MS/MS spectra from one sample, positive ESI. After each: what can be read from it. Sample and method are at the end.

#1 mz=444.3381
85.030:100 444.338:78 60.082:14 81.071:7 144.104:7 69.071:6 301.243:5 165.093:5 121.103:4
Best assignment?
Fragments with one fitting formula: 85.030 C4H5O2+, 81.071 C6H9+, 69.071 C5H9+, 60.082 C3H10N+. No formula scored well. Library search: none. RT = 6.0 min

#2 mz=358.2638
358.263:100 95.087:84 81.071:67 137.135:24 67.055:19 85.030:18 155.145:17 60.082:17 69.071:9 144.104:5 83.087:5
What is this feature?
Fragments with one fitting formula: 95.087 C7H11+, 85.030 C4H5O2+, 83.087 C6H11+, 81.071 C6H9+, 69.071 C5H9+, 67.055 C5H7+, 60.082 C3H10N+. No formula scored well. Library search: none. RT = 5.6 min

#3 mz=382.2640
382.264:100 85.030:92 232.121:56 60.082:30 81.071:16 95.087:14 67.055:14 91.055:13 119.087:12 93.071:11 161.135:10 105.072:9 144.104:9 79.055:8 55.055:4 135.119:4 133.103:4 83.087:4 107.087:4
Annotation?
Fragments with one fitting formula: 95.087 C7H11+, 93.071 C7H9+, 91.055 C7H7+, 85.030 C4H5O2+, 81.071 C6H9+, 79.055 C6H7+, 67.055 C5H7+, 60.082 C3H10N+. No formula scored well. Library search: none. RT = 5.7 min

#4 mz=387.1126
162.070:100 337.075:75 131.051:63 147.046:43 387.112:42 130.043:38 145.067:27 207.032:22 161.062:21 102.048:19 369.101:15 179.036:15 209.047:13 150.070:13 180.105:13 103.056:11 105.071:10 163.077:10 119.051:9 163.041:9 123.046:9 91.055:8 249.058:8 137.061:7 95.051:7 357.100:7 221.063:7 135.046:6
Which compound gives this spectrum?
Losses from the precursor: H2O to 369.101. Fragments with one fitting formula: 91.055 C7H7+. No formula scored well. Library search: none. RT = 5.1 min

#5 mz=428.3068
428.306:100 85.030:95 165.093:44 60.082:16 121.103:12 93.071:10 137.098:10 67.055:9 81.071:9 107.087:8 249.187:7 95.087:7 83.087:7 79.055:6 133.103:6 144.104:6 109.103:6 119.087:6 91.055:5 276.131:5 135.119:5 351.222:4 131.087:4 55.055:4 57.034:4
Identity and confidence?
Fragments with one fitting formula: 109.103 C8H13+, 95.087 C7H11+, 93.071 C7H9+, 91.055 C7H7+, 85.030 C4H5O2+, 83.087 C6H11+, 81.071 C6H9+, 79.055 C6H7+, 67.055 C5H7+, 60.082 C3H10N+. No formula scored well. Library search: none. RT = 5.6 min

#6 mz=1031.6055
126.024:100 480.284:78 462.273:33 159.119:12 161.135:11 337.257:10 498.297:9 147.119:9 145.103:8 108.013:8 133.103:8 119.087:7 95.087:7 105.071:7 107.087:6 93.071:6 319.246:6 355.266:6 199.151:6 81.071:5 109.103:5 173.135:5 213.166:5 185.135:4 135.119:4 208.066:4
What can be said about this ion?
Fragments with one fitting formula: 107.087 C8H11+, 95.087 C7H11+, 93.071 C7H9+, 81.071 C6H9+. No formula scored well. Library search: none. RT = 5.0 min

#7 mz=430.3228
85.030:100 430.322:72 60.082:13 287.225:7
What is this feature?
Fragments with one fitting formula: 85.030 C4H5O2+, 60.082 C3H10N+. No formula scored well. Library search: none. RT = 5.8 min

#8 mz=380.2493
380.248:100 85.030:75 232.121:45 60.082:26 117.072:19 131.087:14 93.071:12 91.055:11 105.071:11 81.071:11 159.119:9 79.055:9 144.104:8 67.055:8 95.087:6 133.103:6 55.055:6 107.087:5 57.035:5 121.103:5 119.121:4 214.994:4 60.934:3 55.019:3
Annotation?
Fragments with one fitting formula: 107.087 C8H11+, 95.087 C7H11+, 93.071 C7H9+, 91.055 C7H7+, 85.030 C4H5O2+, 81.071 C6H9+, 79.055 C6H7+, 67.055 C5H7+, 60.082 C3H10N+, 57.035 C3H5O+, 55.055 C4H7+. No formula scored well. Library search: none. RT = 5.5 min

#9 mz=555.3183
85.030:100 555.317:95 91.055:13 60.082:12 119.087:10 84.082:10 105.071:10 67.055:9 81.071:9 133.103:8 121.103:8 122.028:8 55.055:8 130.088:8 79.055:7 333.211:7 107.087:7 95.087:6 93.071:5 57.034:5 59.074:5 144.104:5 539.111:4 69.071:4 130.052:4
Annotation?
Fragments with one fitting formula: 95.087 C7H11+, 93.071 C7H9+, 91.055 C7H7+, 85.030 C4H5O2+, 84.082 C5H10N+, 81.071 C6H9+, 79.055 C6H7+, 67.055 C5H7+, 60.082 C3H10N+, 57.034 C3H5O+, 55.055 C4H7+. No formula scored well. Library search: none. RT = 6.0 min

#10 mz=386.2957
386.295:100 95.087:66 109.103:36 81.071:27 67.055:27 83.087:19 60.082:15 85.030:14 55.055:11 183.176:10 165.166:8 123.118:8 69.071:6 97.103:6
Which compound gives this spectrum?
Fragments with one fitting formula: 97.103 C7H13+, 95.087 C7H11+, 85.030 C4H5O2+, 83.087 C6H11+, 81.071 C6H9+, 69.071 C5H9+, 67.055 C5H7+, 60.082 C3H10N+, 55.055 C4H7+. No formula scored well. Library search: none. RT = 6.1 min

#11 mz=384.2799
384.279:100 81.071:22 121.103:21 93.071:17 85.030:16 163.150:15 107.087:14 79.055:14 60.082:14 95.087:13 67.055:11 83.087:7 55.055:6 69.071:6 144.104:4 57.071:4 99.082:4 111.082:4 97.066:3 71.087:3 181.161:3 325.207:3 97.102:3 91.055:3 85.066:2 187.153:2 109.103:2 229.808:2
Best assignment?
Losses from the precursor: C3H9N to 325.207. Fragments with one fitting formula: 109.103 C8H13+, 97.102 C7H13+, 95.087 C7H11+, 93.071 C7H9+, 91.055 C7H7+, 85.066 C5H9O+, 85.030 C4H5O2+, 83.087 C6H11+, 81.071 C6H9+, 79.055 C6H7+, 71.087 C5H11+, 69.071 C5H9+, 67.055 C5H7+, 60.082 C3H10N+, 57.071 C4H9+, 55.055 C4H7+. No formula scored well. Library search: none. RT = 5.9 min

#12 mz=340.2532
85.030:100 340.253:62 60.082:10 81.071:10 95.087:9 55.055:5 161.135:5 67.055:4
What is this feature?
Fragments with one fitting formula: 95.087 C7H11+, 85.030 C4H5O2+, 81.071 C6H9+, 60.082 C3H10N+. No formula scored well. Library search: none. RT = 5.8 min

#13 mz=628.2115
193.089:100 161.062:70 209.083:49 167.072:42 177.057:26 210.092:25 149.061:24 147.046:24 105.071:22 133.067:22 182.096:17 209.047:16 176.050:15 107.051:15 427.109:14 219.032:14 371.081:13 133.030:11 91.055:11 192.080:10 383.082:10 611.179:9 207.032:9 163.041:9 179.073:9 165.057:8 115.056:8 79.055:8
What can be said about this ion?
Fragments with one fitting formula: 91.055 C7H7+, 79.055 C6H7+. No formula scored well. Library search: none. RT = 5.3 min

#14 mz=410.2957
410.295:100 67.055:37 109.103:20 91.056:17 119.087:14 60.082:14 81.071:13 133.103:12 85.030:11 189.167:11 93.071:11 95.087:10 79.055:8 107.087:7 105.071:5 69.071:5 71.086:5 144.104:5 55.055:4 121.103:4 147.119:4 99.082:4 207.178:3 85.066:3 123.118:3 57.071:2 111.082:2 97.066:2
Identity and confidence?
Fragments with one fitting formula: 111.082 C7H11O+, 99.082 C6H11O+, 97.066 C6H9O+, 95.087 C7H11+, 93.071 C7H9+, 91.056 C7H7+, 85.066 C5H9O+, 85.030 C4H5O2+, 81.071 C6H9+, 79.055 C6H7+, 71.086 C5H11+, 69.071 C5H9+, 67.055 C5H7+, 60.082 C3H10N+, 57.071 C4H9+, 55.055 C4H7+. No formula scored well. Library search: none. RT = 6.2 min

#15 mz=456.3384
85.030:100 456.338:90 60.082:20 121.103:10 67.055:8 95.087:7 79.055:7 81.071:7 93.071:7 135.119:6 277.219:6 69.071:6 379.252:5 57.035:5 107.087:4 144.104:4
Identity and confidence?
Fragments with one fitting formula: 95.087 C7H11+, 85.030 C4H5O2+, 81.071 C6H9+, 79.055 C6H7+, 69.071 C5H9+, 67.055 C5H7+, 60.082 C3H10N+. No formula scored well. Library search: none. RT = 6.0 min

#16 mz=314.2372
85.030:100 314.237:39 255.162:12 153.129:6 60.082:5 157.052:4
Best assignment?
Losses from the precursor: C3H9N to 255.162. Fragments with one fitting formula: 85.030 C4H5O2+, 60.082 C3H10N+. No formula scored well. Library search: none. RT = 5.4 min

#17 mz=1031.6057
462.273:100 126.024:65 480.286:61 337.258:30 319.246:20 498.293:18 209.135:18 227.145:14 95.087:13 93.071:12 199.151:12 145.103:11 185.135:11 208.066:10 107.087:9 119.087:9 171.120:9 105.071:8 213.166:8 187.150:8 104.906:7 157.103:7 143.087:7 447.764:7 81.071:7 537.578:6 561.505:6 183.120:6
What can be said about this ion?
Fragments with one fitting formula: 107.087 C8H11+, 105.071 C8H9+, 95.087 C7H11+, 93.071 C7H9+, 81.071 C6H9+. No formula scored well. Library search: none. RT = 5.5 min

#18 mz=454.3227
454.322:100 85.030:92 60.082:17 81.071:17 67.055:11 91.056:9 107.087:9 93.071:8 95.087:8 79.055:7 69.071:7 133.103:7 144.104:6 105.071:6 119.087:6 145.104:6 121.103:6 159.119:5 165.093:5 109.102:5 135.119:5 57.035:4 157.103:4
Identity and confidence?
Fragments with one fitting formula: 121.103 C9H13+, 109.102 C8H13+, 107.087 C8H11+, 105.071 C8H9+, 95.087 C7H11+, 93.071 C7H9+, 85.030 C4H5O2+, 81.071 C6H9+, 79.055 C6H7+, 69.071 C5H9+, 67.055 C5H7+, 60.082 C3H10N+. No formula scored well. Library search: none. RT = 5.9 min

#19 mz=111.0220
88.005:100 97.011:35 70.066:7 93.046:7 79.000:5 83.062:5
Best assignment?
No formula scored well. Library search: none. RT = 6.0 min

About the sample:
Species: Mus musculus
Acquired on: Q Exactive
Dataset: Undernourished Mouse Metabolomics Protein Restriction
